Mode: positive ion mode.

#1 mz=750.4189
252.1350 11 C12H18N3O3+
167.0814 12 C8H11N2O2+
121.0650 100 C8H9O+
116.0709 9 C5H10NO2+
114.0552 25 C5H8NO2+
93.0703 33 C7H9+
91.0548 10 C7H7+
86.0606 23 C4H8NO+
70.0657 32 C4H8N+
58.0659 13 C3H8N+
ID: Best ion formula, uncertain: C39H56N7O8+. (p = 0.69). Elutes at 9.3 min.

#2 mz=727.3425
584.2844 61 C31H39N5NaO5+ (loss of C6H9NO3)
513.2472 38
474.2001 100
377.1472 86
294.1423 54
248.1369 47
207.0741 39 C8H12N2NaO3+
205.0948 63 C9H14N2NaO2+
197.0898 40 C7H14N2NaO3+
121.0650 56 C8H9O+
ID: [M+Na]+ of C37H48N6O8; a weak lead is Antibiotic A-54556B, CC=CC=CC=CC(=O)NC(Cc1ccccc1)C(=O)NC1COC(=O)C2CCCN2C(=O)C(C)NC(=O)C(C)N(C)C(=O)C2CCCN2C1=O or something close to it. (p = 0.63). Elutes at 9.3 min.
Structure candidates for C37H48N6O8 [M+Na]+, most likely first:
- Antibiotic A-54556B, CC=CC=CC=CC(=O)NC(Cc1ccccc1)C(=O)NC1COC(=O)C2CCCN2C(=O)C(C)NC(=O)C(C)N(C)C(=O)C2CCCN2C1=O: 0.63
- other: 0.37

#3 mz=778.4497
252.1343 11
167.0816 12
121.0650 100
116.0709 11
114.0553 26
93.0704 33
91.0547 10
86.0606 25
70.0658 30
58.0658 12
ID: Low-mass fragments fit 167.0816 C8H11N2O2+, 121.0650 C8H9O+, 116.0709 C5H10NO2+, 114.0553 C5H8NO2+, 93.0704 C7H9+, 91.0547 C7H7+, 86.0606 C4H8NO+, 70.0658 C4H8N+. Possible markers: 70.0658 (proline immonium). No formula scored well. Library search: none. Elutes at 9.3 min.

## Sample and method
Mass spectrometer: Q Exactive HF
Preparation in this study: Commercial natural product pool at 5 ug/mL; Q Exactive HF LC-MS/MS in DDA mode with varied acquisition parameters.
Sample: material: commercial natural products pool; method: DDA, NCE 50; dose: 5 ug/mL
Study: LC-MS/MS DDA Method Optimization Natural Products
Tags: Natural compounds, Parameters, DDA
